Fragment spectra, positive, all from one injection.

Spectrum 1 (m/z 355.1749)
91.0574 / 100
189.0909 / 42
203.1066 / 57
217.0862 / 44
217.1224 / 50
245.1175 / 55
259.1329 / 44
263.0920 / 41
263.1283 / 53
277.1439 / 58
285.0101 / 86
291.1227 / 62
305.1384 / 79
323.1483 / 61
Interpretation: Mass differences fit CH4O to 323.1483. Main product ions: 323.1483 C17H23O6+, 305.1384 C17H21O5+, 291.1227 C16H19O5+, 277.1439 C16H21O4+, 245.1175 C15H17O3+, 203.1066 C13H15O2+. Likely formula C18H26O7 ([M+H]+, ion C18H27O7+). tR 16.4 min.

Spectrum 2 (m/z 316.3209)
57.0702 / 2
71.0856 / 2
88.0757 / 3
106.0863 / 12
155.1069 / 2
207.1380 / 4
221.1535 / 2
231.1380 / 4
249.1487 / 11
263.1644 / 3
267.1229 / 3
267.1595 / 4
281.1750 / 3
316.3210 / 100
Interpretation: Best ion formula, uncertain: C19H42NO2+. A better scan would help confirm this. tR 16.5 min.

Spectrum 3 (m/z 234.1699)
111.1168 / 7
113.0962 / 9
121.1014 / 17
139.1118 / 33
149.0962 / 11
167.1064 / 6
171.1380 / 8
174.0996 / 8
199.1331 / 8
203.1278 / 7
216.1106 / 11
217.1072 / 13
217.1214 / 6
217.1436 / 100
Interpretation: Mass differences fit NH3 to 217.1436. Assigned ions: 217.1436 C11H21O4+, 139.1118 C9H15O+, 121.1014 C9H13+. [M+NH4]+ of C11H20O4; a weak lead is 10-Methoxy-10-oxodecanoic acid, COC(=O)CCCCCCCCC(=O)O or something close to it. tR 16.6 min.
Possible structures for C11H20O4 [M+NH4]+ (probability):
10-Methoxy-10-oxodecanoic acid, COC(=O)CCCCCCCCC(=O)O (0.17)
Undecanedioic acid, O=C(O)CCCCCCCCCC(=O)O (0.12)
other (0.71)

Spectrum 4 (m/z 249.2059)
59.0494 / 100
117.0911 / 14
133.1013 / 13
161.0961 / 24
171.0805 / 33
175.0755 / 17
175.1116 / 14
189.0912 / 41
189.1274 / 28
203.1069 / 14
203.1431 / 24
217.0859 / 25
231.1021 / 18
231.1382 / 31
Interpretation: Peaks explained: 133.1013 C10H13+, 117.0911 C6H13O2+, 59.0494 C3H7O+. Likely formula C13H28O4 ([M+H]+, ion C13H29O4+). tR 16.7 min.

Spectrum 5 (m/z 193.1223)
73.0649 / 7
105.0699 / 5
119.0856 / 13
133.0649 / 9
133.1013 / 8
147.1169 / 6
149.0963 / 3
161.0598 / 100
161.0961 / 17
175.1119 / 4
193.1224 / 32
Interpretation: Mass differences fit CH4O to 161.0961. Ion formula C12H17O2+; adduct and structure open. Another ion of the same compound would help confirm this. Some main peaks are unassigned, so the spectrum may be mixed. tR 16.6 min.

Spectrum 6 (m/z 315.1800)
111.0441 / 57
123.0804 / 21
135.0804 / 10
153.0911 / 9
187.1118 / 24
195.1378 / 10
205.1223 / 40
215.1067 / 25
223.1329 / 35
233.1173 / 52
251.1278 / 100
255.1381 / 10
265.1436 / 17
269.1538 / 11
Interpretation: Assigned ions: 251.1278 C14H19O4+, 233.1173 C14H17O3+, 205.1223 C13H17O2+, 111.0441 C6H7O2+. Likely formula C16H26O6 ([M+H]+, ion C16H27O6+). tR 16.9 min.

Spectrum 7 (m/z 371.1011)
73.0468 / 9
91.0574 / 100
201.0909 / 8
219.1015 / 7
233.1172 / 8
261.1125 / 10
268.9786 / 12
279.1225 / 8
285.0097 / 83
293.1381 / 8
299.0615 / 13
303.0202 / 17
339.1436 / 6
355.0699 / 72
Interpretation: Main product ions: 355.0699 C14H15F3N2NaO2S+, 261.1125 C13H19F2OS+, 91.0574 C4H11S+. [M+Na]+ of C15H19F3N2O2S; a weak lead is COC(=O)CCN1CCN(c2cccc(SC(F)(F)F)c2)CC1 or something close to it. tR 16.5 min.

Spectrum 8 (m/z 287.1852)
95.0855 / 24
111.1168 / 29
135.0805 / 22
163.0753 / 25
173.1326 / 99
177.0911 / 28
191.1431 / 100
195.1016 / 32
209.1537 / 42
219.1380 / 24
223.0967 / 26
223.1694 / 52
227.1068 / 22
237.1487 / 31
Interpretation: Mass differences fit CH2O2 + H2O to 223.1694. Fragment formulas: 191.1431 C13H19O+, 173.1326 C13H17+. Likely formula C15H26O5 ([M+H]+, ion C15H27O5+). tR 16.8 min.

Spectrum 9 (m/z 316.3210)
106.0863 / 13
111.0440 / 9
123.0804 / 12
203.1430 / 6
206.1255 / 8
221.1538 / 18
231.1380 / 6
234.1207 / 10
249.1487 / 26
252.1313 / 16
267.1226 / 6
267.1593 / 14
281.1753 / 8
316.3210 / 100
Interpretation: Fragments with one fitting formula: 111.0440 C6H7O2+, 106.0863 C4H12NO2+. tR 16.9 min.

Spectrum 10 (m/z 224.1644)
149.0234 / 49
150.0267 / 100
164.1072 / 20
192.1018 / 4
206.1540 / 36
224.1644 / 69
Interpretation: Mass differences fit H2O to 206.1540. Best ion formula, uncertain: C13H22NO2+. Another ion of the same compound would help confirm this. Some main peaks are unassigned, so the spectrum may be mixed. tR 16.6 min.

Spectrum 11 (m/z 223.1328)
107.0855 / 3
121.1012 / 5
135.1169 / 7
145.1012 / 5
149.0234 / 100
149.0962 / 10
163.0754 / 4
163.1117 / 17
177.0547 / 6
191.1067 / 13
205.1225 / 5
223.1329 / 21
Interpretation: Mass differences fit CH4O to 191.1067, C2H4O2 to 163.1117. Assigned ions: 205.1225 C13H17O2+, 191.1067 C12H15O2+, 163.1117 C11H15O+, 149.0962 C10H13O+, 145.1012 C11H13+, 135.1169 C10H15+. Likely formula C13H18O3 ([M+H]+, ion C13H19O3+). Some main peaks are unassigned, so the spectrum may be mixed. tR 16.7 min.

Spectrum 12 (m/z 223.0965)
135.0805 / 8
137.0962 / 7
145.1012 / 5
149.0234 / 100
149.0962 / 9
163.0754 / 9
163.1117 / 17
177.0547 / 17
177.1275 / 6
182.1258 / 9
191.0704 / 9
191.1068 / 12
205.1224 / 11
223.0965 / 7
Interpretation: Mass differences fit C2H6O to 177.0547. Main product ions: 177.0547 C10H9O3+, 163.0754 C10H11O2+, 149.0234 C8H5O3+. [M+H]+ of C12H14O4; a weak lead is Diethyl phthalate, CCOC(=O)c1ccccc1C(=O)OCC or something close to it. tR 16.4 min.
Possible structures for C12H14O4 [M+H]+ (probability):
Diethyl phthalate, CCOC(=O)c1ccccc1C(=O)OCC (0.23)
other (0.77)

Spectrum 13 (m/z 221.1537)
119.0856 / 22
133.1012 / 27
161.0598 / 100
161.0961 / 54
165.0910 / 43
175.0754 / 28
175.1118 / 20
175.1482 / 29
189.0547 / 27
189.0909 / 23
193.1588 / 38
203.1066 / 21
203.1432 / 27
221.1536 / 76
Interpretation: Mass differences fit H2O to 203.1432, CO to 193.1588, CH2O2 to 175.1482, C4H8 to 165.0910. Fragments: 193.1588 C13H21O+, 175.1482 C13H19+, 165.0910 C10H13O2+, 161.0961 C11H13O+. Ion formula C14H21O2+; adduct and structure open. tR 16.7 min.

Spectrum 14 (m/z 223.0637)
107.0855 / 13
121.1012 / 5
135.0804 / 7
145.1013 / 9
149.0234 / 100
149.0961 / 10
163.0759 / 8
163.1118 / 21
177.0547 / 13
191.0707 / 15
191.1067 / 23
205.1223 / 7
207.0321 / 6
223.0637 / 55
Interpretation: Fragments with one fitting formula: 135.0804 C9H11O+, 107.0855 C8H11+. tR 16.9 min.

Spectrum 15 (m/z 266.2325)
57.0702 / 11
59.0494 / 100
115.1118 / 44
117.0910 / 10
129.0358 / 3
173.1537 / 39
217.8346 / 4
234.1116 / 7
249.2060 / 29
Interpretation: Mass differences fit NH3 to 249.2060. Fragment formulas: 173.1537 C10H21O2+, 115.1118 C7H15O+, 59.0494 C3H7O+. [M+NH4]+ of C13H28O4; a weak lead is Tri(propylene glycol) butyl ether, CCCCOCC(C)OCC(C)OCC(C)O or something close to it. Class: Organooxygen compounds. tR 16.9 min.
Possible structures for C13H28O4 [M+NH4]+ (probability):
Tri(propylene glycol) butyl ether, CCCCOCC(C)OCC(C)OCC(C)O (0.37)
3-[3-(3-butoxypropoxy)propoxy]propan-1-ol, CCCCOCCCOCCCOCCCO (0.14)
other (0.49)

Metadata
Listed for the study as a whole: Synechococcus, environmental samples
Instrument: Q Exactive HF
Preparation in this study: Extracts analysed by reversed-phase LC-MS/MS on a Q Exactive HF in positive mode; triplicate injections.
Method: positive mode LC-MS/MS, Q Exactive HF
Study: DOM Interlab-LCMS 2021 - Lab24
